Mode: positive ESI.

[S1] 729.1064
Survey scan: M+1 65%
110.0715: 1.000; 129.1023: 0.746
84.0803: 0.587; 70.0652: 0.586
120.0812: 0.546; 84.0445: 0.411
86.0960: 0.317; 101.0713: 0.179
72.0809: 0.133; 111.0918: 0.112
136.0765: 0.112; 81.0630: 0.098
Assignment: Small ions: 129.1023 C6H13N2O+, 120.0812 C8H10N+, 111.0918 C6H11N2+, 110.0715 C5H8N3+, 101.0713 C4H9N2O+, 86.0960 C5H12N+, 84.0803 C5H10N+, 84.0445 C4H6NO+, 72.0809 C4H10N+, 70.0652 C4H8N+. Often a marker: 120.0812 (phenylalanine immonium), 110.0715 (histidine immonium), 86.0960 (leucine or isoleucine immonium); isomers are possible. No formula scored well. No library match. RT = 6.2 min Collision energy 32.

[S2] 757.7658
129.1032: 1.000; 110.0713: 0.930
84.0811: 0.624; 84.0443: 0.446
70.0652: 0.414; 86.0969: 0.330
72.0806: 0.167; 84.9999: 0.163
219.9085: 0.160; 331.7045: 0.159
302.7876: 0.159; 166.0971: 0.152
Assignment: Small ions: 166.0971 C8H12N3O+, 110.0713 C5H8N3+, 86.0969 C5H12N+, 84.0811 C5H10N+, 84.0443 C4H6NO+, 72.0806 C4H10N+, 70.0652 C4H8N+. Often a marker: 110.0713 (histidine immonium), 86.0969 (leucine or isoleucine immonium), 84.0811 (lysine or pipecolate immonium); isomers are possible. No formula scored well. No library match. The spectrum may be mixed. RT = 6.2 min Collision energy 32.

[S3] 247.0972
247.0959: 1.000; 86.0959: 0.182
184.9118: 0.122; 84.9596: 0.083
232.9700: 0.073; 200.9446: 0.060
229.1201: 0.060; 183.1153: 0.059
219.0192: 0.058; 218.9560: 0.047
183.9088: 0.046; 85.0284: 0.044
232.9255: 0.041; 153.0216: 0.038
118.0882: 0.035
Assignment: Small ions: 85.0284 C4H5O2+. No formula scored well. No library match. RT = 6.3 min Collision energy 32.

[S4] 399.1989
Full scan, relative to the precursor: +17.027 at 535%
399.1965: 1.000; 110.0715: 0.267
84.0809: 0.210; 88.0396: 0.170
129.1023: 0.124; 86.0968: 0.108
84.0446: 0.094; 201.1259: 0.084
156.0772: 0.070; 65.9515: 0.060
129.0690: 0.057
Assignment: Small ions: 156.0772 C6H10N3O2+, 129.1023 C6H13N2O+, 110.0715 C5H8N3+, 88.0396 C3H6NO2+, 86.0968 C5H12N+, 84.0809 C5H10N+, 84.0446 C4H6NO+. Often a marker: 110.0715 (histidine immonium), 86.0968 (leucine or isoleucine immonium), 84.0809 (lysine or pipecolate immonium); isomers are possible. Ranked ion formulas (unconfirmed): C16H27N6O6+ 0.39. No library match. RT = 6.3 min Collision energy 32.

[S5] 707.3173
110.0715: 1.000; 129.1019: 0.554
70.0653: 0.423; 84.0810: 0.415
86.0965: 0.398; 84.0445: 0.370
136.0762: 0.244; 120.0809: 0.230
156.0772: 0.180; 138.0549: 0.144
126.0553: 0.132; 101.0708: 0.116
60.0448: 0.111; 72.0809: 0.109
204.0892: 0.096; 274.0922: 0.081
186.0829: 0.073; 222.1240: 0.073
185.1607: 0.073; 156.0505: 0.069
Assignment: Small ions: 156.0772 C6H10N3O2+, 138.0549 C7H8NO2+, 136.0762 C8H10NO+, 126.0553 C6H8NO2+, 120.0809 C8H10N+, 110.0715 C5H8N3+, 101.0708 C4H9N2O+, 86.0965 C5H12N+, 84.0810 C5H10N+, 84.0445 C4H6NO+, 72.0809 C4H10N+, 70.0653 C4H8N+, 60.0448 C2H6NO+. Often a marker: 136.0762 (tyrosine immonium), 120.0809 (phenylalanine immonium), 110.0715 (histidine immonium); isomers are possible. No formula scored well. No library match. The spectrum may be mixed. RT = 6.3 min Collision energy 32.

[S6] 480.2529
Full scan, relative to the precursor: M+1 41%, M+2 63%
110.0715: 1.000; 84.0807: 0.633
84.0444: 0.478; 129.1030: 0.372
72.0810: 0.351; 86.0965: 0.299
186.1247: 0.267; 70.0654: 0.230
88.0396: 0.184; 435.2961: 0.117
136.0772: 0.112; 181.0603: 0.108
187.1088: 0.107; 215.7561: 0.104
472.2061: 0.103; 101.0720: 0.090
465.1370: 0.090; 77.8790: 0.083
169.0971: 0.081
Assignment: Small ions: 169.0971 C8H13N2O2+, 129.1030 C6H13N2O+, 110.0715 C5H8N3+, 88.0396 C3H6NO2+, 86.0965 C5H12N+, 84.0807 C5H10N+, 84.0444 C4H6NO+, 72.0810 C4H10N+, 70.0654 C4H8N+. Often a marker: 110.0715 (histidine immonium), 86.0965 (leucine or isoleucine immonium), 84.0807 (lysine or pipecolate immonium); isomers are possible. Ranked ion formulas (unconfirmed): C24H38N3O5S+ 0.24. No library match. RT = 6.4 min Collision energy 32.

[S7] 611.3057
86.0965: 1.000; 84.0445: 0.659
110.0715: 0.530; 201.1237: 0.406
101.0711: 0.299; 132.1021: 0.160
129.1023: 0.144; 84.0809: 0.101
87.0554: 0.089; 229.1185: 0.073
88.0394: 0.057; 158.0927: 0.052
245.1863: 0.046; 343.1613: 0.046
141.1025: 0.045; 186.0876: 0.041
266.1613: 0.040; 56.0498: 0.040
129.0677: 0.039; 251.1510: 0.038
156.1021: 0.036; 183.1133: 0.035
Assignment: Small ions: 158.0927 C6H12N3O2+, 132.1021 C6H14NO2+, 129.1023 C6H13N2O+, 110.0715 C5H8N3+, 101.0711 C4H9N2O+, 88.0394 C3H6NO2+, 87.0554 C3H7N2O+, 86.0965 C5H12N+, 84.0809 C5H10N+, 84.0445 C4H6NO+. Often a marker: 110.0715 (histidine immonium), 86.0965 (leucine or isoleucine immonium), 84.0445 (glutamate or glutamine fragment); isomers are possible. No formula scored well. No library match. The spectrum may be mixed. RT = 6.4 min Collision energy 32.

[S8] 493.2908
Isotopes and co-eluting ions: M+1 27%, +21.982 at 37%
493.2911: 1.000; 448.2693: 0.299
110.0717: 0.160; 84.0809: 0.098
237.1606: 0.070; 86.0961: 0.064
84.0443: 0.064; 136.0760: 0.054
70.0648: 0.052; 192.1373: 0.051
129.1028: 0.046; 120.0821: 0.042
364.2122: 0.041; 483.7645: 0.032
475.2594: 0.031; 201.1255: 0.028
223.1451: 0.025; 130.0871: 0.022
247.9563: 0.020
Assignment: Neutral losses: CH3NO to 448.2693. Small ions: 136.0760 C8H10NO+, 129.1028 C6H13N2O+, 110.0717 C5H8N3+, 86.0961 C5H12N+, 84.0809 C5H10N+, 84.0443 C4H6NO+, 70.0648 C4H8N+. Often a marker: 136.0760 (tyrosine immonium), 110.0717 (histidine immonium), 86.0961 (leucine or isoleucine immonium); isomers are possible. No formula scored well. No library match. RT = 6.4 min Collision energy 32.

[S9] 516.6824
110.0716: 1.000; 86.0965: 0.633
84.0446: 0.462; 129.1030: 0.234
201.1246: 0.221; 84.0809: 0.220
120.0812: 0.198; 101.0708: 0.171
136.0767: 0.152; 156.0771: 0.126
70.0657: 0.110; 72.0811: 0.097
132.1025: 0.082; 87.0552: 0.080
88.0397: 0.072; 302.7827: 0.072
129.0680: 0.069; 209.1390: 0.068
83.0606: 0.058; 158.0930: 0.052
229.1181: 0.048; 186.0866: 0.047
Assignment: Small ions: 156.0771 C6H10N3O2+, 132.1025 C6H14NO2+, 120.0812 C8H10N+, 110.0716 C5H8N3+, 101.0708 C4H9N2O+, 88.0397 C3H6NO2+, 87.0552 C3H7N2O+, 86.0965 C5H12N+, 84.0809 C5H10N+, 84.0446 C4H6NO+, 83.0606 C4H7N2+, 72.0811 C4H10N+, 70.0657 C4H8N+. Often a marker: 120.0812 (phenylalanine immonium), 110.0716 (histidine immonium), 86.0965 (leucine or isoleucine immonium); isomers are possible. No formula scored well. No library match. The spectrum may be mixed. RT = 6.4 min Collision energy 32.

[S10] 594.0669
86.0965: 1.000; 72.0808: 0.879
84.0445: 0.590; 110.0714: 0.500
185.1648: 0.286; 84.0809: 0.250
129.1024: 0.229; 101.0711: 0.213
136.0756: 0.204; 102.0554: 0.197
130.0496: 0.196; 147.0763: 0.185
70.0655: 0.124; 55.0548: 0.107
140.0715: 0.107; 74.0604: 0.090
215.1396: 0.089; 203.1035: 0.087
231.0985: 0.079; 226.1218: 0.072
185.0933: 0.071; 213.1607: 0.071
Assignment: Small ions: 147.0763 C5H11N2O3+, 136.0756 C8H10NO+, 130.0496 C5H8NO3+, 129.1024 C6H13N2O+, 110.0714 C5H8N3+, 102.0554 C4H8NO2+, 101.0711 C4H9N2O+, 86.0965 C5H12N+, 84.0809 C5H10N+, 84.0445 C4H6NO+, 74.0604 C3H8NO+, 72.0808 C4H10N+, 70.0655 C4H8N+, 55.0548 C4H7+. Often a marker: 136.0756 (tyrosine immonium), 110.0714 (histidine immonium), 86.0965 (leucine or isoleucine immonium); isomers are possible. No formula scored well. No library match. The spectrum may be mixed. RT = 6.4 min Collision energy 32.

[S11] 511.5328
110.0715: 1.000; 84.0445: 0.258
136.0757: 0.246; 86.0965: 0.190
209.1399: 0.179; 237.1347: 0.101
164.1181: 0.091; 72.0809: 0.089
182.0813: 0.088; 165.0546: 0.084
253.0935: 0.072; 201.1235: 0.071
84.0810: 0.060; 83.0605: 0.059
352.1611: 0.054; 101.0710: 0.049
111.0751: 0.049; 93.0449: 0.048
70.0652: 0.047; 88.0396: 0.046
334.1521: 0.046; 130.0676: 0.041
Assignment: Small ions: 164.1181 C9H14N3+, 136.0757 C8H10NO+, 110.0715 C5H8N3+, 86.0965 C5H12N+, 84.0810 C5H10N+, 84.0445 C4H6NO+, 83.0605 C4H7N2+, 72.0809 C4H10N+. Often a marker: 136.0757 (tyrosine immonium), 110.0715 (histidine immonium), 86.0965 (leucine or isoleucine immonium); isomers are possible. No formula scored well. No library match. The spectrum may be mixed. RT = 6.4 min Collision energy 32.

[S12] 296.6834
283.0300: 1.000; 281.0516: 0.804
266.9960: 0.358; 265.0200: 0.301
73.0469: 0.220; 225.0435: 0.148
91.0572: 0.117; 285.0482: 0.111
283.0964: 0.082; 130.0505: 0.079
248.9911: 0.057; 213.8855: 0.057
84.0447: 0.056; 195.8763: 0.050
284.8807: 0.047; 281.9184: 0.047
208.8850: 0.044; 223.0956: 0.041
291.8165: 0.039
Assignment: Small ions: 84.0447 C4H6NO+. No formula scored well. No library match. The spectrum may be mixed. RT = 6.5 min Collision energy 32.

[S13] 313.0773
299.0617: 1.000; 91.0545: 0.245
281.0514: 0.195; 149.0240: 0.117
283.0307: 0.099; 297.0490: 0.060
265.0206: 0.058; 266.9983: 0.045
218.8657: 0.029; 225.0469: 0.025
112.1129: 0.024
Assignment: Small ions: 91.0545 C7H7+. Often a marker: 91.0545 (benzyl or tropylium); isomers are possible. No formula scored well. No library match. The spectrum may be mixed. RT = 6.5 min Collision energy 32.

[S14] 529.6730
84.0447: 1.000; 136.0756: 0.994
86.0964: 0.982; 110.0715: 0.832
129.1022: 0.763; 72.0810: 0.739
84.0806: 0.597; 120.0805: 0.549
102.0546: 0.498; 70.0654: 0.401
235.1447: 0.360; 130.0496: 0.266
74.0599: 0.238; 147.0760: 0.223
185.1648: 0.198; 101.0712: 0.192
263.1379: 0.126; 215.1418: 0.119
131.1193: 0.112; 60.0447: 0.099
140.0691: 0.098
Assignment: Small ions: 147.0760 C5H11N2O3+, 136.0756 C8H10NO+, 130.0496 C5H8NO3+, 129.1022 C6H13N2O+, 120.0805 C8H10N+, 110.0715 C5H8N3+, 102.0546 C4H8NO2+, 101.0712 C4H9N2O+, 86.0964 C5H12N+, 84.0806 C5H10N+, 84.0447 C4H6NO+, 74.0599 C3H8NO+, 72.0810 C4H10N+, 70.0654 C4H8N+, 60.0447 C2H6NO+. Often a marker: 136.0756 (tyrosine immonium), 120.0805 (phenylalanine immonium), 110.0715 (histidine immonium); isomers are possible. No formula scored well. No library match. The spectrum may be mixed. RT = 6.5 min Collision energy 32.

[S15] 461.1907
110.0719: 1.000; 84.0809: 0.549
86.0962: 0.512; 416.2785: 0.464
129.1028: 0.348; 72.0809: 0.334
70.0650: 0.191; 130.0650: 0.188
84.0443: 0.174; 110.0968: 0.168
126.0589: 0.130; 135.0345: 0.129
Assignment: Small ions: 130.0650 C9H8N+, 129.1028 C6H13N2O+, 110.0968 C7H12N+, 86.0962 C5H12N+, 84.0809 C5H10N+, 84.0443 C4H6NO+, 72.0809 C4H10N+, 70.0650 C4H8N+. Often a marker: 130.0650 (indole methylene), 86.0962 (leucine or isoleucine immonium), 84.0809 (lysine or pipecolate immonium); isomers are possible. Ranked ion formulas (unconfirmed): C17H30N6O7P+ 0.13. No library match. The spectrum may be mixed. RT = 6.5 min Collision energy 32.

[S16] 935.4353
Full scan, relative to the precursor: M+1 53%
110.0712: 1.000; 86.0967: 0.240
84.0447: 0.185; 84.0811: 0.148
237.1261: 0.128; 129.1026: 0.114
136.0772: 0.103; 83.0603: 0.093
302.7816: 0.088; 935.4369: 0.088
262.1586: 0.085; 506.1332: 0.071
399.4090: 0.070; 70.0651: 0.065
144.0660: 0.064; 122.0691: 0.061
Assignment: Small ions: 144.0660 C6H10NO3+, 129.1026 C6H13N2O+, 110.0712 C5H8N3+, 86.0967 C5H12N+, 84.0811 C5H10N+, 84.0447 C4H6NO+, 83.0603 C4H7N2+, 70.0651 C4H8N+. Often a marker: 110.0712 (histidine immonium), 86.0967 (leucine or isoleucine immonium), 84.0447 (glutamate or glutamine fragment); isomers are possible. No formula scored well. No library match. RT = 6.5 min Collision energy 32.

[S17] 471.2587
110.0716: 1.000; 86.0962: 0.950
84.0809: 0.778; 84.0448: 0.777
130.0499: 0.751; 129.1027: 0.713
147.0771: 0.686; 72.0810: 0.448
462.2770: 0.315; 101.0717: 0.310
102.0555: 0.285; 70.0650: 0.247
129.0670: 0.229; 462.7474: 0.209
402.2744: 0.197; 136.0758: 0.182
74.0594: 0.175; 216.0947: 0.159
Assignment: Small ions: 147.0771 C5H11N2O3+, 136.0758 C8H10NO+, 130.0499 C5H8NO3+, 129.1027 C6H13N2O+, 110.0716 C5H8N3+, 102.0555 C4H8NO2+, 86.0962 C5H12N+, 84.0809 C5H10N+, 84.0448 C4H6NO+, 72.0810 C4H10N+, 70.0650 C4H8N+. Often a marker: 136.0758 (tyrosine immonium), 110.0716 (histidine immonium), 86.0962 (leucine or isoleucine immonium); isomers are possible. No formula scored well. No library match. The spectrum may be mixed. RT = 6.5 min Collision energy 32.

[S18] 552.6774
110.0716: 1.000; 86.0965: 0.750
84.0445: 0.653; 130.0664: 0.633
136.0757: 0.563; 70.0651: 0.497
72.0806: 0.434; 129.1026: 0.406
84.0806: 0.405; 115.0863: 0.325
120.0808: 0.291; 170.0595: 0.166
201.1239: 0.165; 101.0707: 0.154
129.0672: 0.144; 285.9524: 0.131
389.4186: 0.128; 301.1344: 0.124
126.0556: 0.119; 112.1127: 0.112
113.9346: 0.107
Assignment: Small ions: 136.0757 C8H10NO+, 129.1026 C6H13N2O+, 126.0556 C6H8NO2+, 120.0808 C8H10N+, 115.0863 C5H11N2O+, 112.1127 C7H14N+, 110.0716 C5H8N3+, 101.0707 C4H9N2O+, 86.0965 C5H12N+, 84.0806 C5H10N+, 84.0445 C4H6NO+, 72.0806 C4H10N+, 70.0651 C4H8N+. Often a marker: 136.0757 (tyrosine immonium), 120.0808 (phenylalanine immonium), 110.0716 (histidine immonium); isomers are possible. No formula scored well. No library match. The spectrum may be mixed. RT = 6.6 min Collision energy 32.

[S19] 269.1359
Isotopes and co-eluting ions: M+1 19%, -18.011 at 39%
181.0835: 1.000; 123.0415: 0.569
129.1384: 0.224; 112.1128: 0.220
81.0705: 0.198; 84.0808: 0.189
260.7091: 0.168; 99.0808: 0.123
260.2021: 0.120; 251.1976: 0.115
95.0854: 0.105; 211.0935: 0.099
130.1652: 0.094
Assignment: Small ions: 129.1384 C7H17N2+, 99.0808 C6H11O+, 95.0854 C7H11+, 84.0808 C5H10N+, 81.0705 C6H9+. Often a marker: 84.0808 (lysine or pipecolate immonium); isomers are possible. No formula scored well. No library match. RT = 6.6 min Collision energy 32.

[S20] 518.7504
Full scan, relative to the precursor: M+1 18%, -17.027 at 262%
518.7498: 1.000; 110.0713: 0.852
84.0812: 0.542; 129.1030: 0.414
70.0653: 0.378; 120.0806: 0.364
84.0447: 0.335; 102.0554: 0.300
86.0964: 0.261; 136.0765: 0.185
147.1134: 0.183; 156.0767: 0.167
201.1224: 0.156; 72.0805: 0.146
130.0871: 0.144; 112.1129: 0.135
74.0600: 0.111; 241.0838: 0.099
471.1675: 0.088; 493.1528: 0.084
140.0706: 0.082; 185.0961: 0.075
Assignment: Small ions: 156.0767 C6H10N3O2+, 147.1134 C6H15N2O2+, 140.0706 C7H10NO2+, 129.1030 C6H13N2O+, 120.0806 C8H10N+, 110.0713 C5H8N3+, 102.0554 C4H8NO2+, 86.0964 C5H12N+, 84.0812 C5H10N+, 84.0447 C4H6NO+, 74.0600 C3H8NO+, 72.0805 C4H10N+, 70.0653 C4H8N+. Often a marker: 120.0806 (phenylalanine immonium), 110.0713 (histidine immonium), 86.0964 (leucine or isoleucine immonium); isomers are possible. No formula scored well. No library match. RT = 6.7 min Collision energy 32.

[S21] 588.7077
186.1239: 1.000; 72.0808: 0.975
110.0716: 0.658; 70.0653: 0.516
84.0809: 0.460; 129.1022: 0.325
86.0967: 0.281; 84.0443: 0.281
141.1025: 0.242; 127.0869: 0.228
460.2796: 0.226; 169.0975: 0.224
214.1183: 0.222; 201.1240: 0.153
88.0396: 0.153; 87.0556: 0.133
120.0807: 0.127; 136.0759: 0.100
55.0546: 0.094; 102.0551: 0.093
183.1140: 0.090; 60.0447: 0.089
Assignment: Small ions: 169.0975 C8H13N2O2+, 141.1025 C7H13N2O+, 136.0759 C8H10NO+, 129.1022 C6H13N2O+, 127.0869 C6H11N2O+, 120.0807 C8H10N+, 110.0716 C5H8N3+, 102.0551 C4H8NO2+, 88.0396 C3H6NO2+, 87.0556 C3H7N2O+, 86.0967 C5H12N+, 84.0809 C5H10N+, 84.0443 C4H6NO+, 72.0808 C4H10N+, 70.0653 C4H8N+, 60.0447 C2H6NO+, 55.0546 C4H7+. Often a marker: 110.0716 (histidine immonium), 86.0967 (leucine or isoleucine immonium), 84.0809 (lysine or pipecolate immonium); isomers are possible. No formula scored well. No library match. The spectrum may be mixed. RT = 6.7 min Collision energy 32.

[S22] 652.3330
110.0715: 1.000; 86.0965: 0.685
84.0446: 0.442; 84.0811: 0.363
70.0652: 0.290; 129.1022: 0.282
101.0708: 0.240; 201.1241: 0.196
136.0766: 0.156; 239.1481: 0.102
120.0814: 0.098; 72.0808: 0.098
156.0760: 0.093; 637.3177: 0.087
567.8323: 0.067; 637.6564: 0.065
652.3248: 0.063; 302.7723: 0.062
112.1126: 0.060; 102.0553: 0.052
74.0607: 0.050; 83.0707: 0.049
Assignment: Small ions: 129.1022 C6H13N2O+, 120.0814 C8H10N+, 112.1126 C7H14N+, 110.0715 C5H8N3+, 102.0553 C4H8NO2+, 101.0708 C4H9N2O+, 86.0965 C5H12N+, 84.0811 C5H10N+, 84.0446 C4H6NO+, 72.0808 C4H10N+, 70.0652 C4H8N+. Often a marker: 110.0715 (histidine immonium), 86.0965 (leucine or isoleucine immonium), 84.0811 (lysine or pipecolate immonium); isomers are possible. No formula scored well. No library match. The spectrum may be mixed. RT = 6.7 min Collision energy 32.

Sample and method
Sample origin: Homo sapiens
MS platform: Thermo Q Exactive HF-X Orbitrap
Preparation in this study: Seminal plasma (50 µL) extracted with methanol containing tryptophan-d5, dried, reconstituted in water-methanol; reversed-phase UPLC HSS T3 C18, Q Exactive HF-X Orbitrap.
Sample: clinical group: normal semen quality; birth outcome: Not-live birth; material: seminal plasma; chromatography: Reversed phase; Acquity UPLC HSS T3 C18 (100 x 2.1mm, 1.8um)
Dataset: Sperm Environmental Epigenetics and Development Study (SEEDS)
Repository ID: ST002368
